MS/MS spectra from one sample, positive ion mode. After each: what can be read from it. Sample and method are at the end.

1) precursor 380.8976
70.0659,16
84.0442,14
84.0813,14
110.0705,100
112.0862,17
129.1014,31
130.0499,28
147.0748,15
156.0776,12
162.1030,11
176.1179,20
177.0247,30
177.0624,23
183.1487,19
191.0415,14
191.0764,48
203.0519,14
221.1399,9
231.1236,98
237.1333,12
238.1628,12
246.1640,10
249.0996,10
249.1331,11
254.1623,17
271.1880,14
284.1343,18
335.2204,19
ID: By mass alone: 130.0499 C5H8NO3+, 112.0862 C5H10N3+, 110.0705 C5H8N3+, 84.0813 C5H10N+, 84.0442 C4H6NO+. Eluted at 14 s.

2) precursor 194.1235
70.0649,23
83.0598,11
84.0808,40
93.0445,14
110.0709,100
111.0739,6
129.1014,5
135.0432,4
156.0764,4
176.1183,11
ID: Unknown. Eluted at 13 s.

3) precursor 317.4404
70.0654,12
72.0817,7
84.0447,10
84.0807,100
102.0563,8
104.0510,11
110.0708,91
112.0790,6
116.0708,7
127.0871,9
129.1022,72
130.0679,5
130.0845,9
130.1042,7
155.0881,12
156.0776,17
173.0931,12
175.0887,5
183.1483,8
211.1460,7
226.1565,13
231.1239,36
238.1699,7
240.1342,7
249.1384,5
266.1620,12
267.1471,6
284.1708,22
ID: By mass alone: 116.0708 C5H10NO2+, 110.0708 C5H8N3+, 84.0807 C5H10N+, 84.0447 C4H6NO+, 70.0654 C4H8N+. Eluted at 37 s.

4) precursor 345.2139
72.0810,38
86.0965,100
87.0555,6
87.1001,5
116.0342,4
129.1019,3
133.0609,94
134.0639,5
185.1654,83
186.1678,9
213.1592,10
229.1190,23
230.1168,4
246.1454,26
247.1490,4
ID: Likely formula C15H28N4O5 ([M+H]+, ion C15H29N4O5+). Class: Polypeptides. (p = 1.00). Eluted at 48 s.
Structure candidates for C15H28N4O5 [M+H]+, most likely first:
Val-Leu-Asn, CC(C)CC(NC(=O)C(N)C(C)C)C(=O)NC(CC(N)=O)C(=O)O: 21%
Val-Ile-Asn, CCC(C)C(NC(=O)C(N)C(C)C)C(=O)NC(CC(N)=O)C(=O)O: 8%
none of these: 71%
Annotated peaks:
m/z 72.0810 C4H10N+
m/z 86.0965 C5H12N+
m/z 87.0555 C3H7N2O+
m/z 133.0609 C4H9N2O3+
m/z 185.1654 C10H21N2O+ loss of C5H8N2O4
m/z 213.1592 C11H21N2O2+ loss of C4H8N2O3
m/z 230.1168 C14H16NO2+ loss of CH13N3O3

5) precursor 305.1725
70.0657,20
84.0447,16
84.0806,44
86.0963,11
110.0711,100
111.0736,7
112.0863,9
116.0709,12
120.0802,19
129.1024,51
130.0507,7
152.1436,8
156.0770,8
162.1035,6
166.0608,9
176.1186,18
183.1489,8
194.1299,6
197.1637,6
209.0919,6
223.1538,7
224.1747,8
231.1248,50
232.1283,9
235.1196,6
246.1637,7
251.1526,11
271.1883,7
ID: By mass alone: 152.1436 C10H18N+, 116.0709 C5H10NO2+, 112.0863 C5H10N3+, 110.0711 C5H8N3+, 86.0963 C5H12N+, 84.0806 C5H10N+, 84.0447 C4H6NO+, 70.0657 C4H8N+. Candidate ion formulas, none certain: C14H21N6O2+ (score 0.28, explains 86%). Eluted at 49 s.

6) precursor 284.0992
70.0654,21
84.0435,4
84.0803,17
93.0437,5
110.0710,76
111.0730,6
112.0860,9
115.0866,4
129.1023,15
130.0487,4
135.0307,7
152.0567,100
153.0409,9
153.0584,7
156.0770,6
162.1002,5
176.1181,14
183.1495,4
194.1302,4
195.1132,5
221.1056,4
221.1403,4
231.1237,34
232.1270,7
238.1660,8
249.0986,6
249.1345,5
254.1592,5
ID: Ion formula probably C10H14N5O5+. (p = 0.84). Eluted at 35 s.
Structure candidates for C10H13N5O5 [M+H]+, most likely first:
Guanosine, Nc1nc2c(ncn2C2OC(CO)C(O)C2O)c(=O)[nH]1: 22%
Nc1nc2c(ncn2CC2OC(O)C(O)C2O)c(=O)[nH]1: 5%
O=c1[nH]c(NC2OC(CO)C(O)C2O)nc2nc[nH]c12: 4%
none of these: 69%
Annotated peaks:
m/z 70.0654 C4H8N+
m/z 84.0435 C4H6NO+
m/z 84.0803 C5H10N+
m/z 93.0437 C5H5N2+ loss of C5H9N3O5
m/z 110.0710 C5H8N3+ loss of C5H6N2O5
m/z 112.0860 C5H10N3+ loss of C5H4N2O5
m/z 130.0487 C5H8NO3+ loss of C5H6N4O2
m/z 135.0307 C5H3N4O+ loss of C5H11NO4
m/z 152.0567 C5H6N5O+ loss of C5H8O4
m/z 153.0409 C5H5N4O2+ loss of C5H9NO3
m/z 156.0770 C6H10N3O2+ loss of C4H4N2O3

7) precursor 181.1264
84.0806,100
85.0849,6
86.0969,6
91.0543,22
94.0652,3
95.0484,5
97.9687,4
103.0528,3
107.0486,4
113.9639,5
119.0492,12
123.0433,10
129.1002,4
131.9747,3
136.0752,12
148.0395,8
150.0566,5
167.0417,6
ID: No annotation. Eluted at 39 s.

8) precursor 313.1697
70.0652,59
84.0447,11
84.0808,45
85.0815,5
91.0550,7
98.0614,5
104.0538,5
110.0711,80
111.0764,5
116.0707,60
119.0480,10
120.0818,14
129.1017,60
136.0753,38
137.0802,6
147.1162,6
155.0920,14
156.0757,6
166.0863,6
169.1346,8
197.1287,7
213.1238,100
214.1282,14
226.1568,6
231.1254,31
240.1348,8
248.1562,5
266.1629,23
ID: By mass alone: 166.0863 C9H12NO2+, 155.0920 C6H11N4O+, 147.1162 C11H15+, 136.0753 C8H10NO+, 116.0707 C5H10NO2+, 110.0711 C5H8N3+, 84.0808 C5H10N+, 84.0447 C4H6NO+, 70.0652 C4H8N+. Eluted at 42 s.

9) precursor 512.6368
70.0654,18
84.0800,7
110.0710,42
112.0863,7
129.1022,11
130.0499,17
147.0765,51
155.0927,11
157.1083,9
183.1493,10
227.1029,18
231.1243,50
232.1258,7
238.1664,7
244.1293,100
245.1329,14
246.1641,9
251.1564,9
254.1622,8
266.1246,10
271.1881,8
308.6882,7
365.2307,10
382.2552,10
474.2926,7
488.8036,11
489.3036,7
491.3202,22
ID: By mass alone: 157.1083 C6H13N4O+, 155.0927 C6H11N4O+, 147.0765 C5H11N2O3+, 130.0499 C5H8NO3+, 112.0863 C5H10N3+, 110.0710 C5H8N3+, 84.0800 C5H10N+, 70.0654 C4H8N+. Eluted at 52 s.

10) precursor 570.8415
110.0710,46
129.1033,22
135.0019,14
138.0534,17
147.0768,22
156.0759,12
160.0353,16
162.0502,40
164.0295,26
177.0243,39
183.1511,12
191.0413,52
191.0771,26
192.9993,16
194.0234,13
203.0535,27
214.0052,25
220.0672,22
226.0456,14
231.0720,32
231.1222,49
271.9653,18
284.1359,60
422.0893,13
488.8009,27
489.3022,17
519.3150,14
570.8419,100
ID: By mass alone: 156.0759 C6H10N3O2+, 110.0710 C5H8N3+. Eluted at 16 s.

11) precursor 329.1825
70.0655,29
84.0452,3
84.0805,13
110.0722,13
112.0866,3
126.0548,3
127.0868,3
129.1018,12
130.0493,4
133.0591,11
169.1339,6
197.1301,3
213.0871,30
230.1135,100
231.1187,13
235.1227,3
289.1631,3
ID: Tentatively Val-Pro-Asn, CC(C)C(N)C(=O)N1CCCC1C(=O)NC(CC(N)=O)C(=O)O or a related isomer (C14H24N4O5, [M+H]+). (p = 0.52). Eluted at 39 s.
Structure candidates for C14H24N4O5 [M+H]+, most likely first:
Val-Pro-Asn, CC(C)C(N)C(=O)N1CCCC1C(=O)NC(CC(N)=O)C(=O)O: 52%
none of these: 48%
Annotated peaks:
m/z 70.0655 C4H8N+
m/z 84.0805 C5H10N+
m/z 169.1339 C9H17N2O+ loss of C5H8N2O4
m/z 213.0871 C9H13N2O4+ loss of C5H12N2O
m/z 230.1135 C9H16N3O4+ loss of C5H9NO

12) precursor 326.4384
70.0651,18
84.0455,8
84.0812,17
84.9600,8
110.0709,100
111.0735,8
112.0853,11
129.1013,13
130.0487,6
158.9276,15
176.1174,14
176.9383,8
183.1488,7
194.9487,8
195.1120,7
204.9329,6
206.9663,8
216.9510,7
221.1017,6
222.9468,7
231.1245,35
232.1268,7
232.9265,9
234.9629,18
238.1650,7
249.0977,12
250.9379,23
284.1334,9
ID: By mass alone: 110.0709 C5H8N3+, 84.0812 C5H10N+, 70.0651 C4H8N+. Eluted at 13 s.

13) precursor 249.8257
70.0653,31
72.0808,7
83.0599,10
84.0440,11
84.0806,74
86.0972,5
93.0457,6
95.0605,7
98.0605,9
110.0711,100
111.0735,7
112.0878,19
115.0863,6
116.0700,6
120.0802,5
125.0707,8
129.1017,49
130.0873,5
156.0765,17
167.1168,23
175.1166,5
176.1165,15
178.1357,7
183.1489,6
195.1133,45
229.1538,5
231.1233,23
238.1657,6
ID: No confident match or formula. Eluted at 40 s.

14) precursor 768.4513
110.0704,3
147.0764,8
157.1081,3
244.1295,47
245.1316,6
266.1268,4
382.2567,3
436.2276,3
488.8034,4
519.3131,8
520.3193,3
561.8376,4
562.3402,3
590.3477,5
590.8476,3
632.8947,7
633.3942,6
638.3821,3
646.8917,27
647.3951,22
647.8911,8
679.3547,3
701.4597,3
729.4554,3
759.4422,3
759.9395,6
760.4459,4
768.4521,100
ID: By mass alone: 157.1081 C6H13N4O+, 147.0764 C5H11N2O3+. Eluted at 52 s.

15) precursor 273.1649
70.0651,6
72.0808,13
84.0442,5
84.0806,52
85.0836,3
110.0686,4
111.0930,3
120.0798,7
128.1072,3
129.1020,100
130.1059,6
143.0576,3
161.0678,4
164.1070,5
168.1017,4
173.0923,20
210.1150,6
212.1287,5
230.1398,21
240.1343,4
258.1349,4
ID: Ion formula probably C12H22N3O4+. What was isolated is the M+1 isotope of that ion. (p = 0.57). Eluted at 42 s.

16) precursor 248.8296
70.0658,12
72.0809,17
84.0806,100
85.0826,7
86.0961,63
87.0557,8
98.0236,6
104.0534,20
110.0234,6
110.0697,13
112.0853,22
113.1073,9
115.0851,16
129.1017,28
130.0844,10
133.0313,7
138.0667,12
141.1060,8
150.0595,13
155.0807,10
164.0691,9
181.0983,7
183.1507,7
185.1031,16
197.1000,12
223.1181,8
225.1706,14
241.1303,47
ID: Unassigned. Eluted at 48 s.

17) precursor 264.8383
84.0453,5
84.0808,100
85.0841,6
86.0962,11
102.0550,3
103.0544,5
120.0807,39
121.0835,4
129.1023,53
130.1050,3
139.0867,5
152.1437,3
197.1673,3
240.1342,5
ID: No annotation. Eluted at 53 s.

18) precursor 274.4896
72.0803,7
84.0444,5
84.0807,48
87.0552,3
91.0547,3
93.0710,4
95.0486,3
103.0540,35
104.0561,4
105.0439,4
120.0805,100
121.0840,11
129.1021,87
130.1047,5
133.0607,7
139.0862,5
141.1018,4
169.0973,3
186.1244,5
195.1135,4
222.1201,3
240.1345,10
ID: By mass alone: 72.0803 C4H10N+. Eluted at 53 s.

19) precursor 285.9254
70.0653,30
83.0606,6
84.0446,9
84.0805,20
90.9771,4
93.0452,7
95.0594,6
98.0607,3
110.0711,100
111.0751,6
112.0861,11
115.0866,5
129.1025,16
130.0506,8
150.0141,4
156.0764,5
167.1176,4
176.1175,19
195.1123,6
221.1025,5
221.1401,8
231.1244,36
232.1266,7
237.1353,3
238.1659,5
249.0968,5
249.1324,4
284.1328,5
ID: By mass alone: 84.0805 C5H10N+, 84.0446 C4H6NO+, 83.0606 C4H7N2+, 70.0653 C4H8N+. Eluted at 14 s.

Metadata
Source given for the study: food metagenome
Instrument: maXis
Study design: Untargeted LC-MS/MS metabolomics of simple and complex foods extracted in ethanol, part of a global food survey (plate 1). Samples were run at different dilutions alongside solvent blanks and standard mixes.
Preparation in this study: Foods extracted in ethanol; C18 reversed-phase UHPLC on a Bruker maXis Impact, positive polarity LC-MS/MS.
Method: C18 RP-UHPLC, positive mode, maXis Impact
Material: food
Dose: 10x dilution
Extract: ethanol
Study: FOOD Project - Plate 1
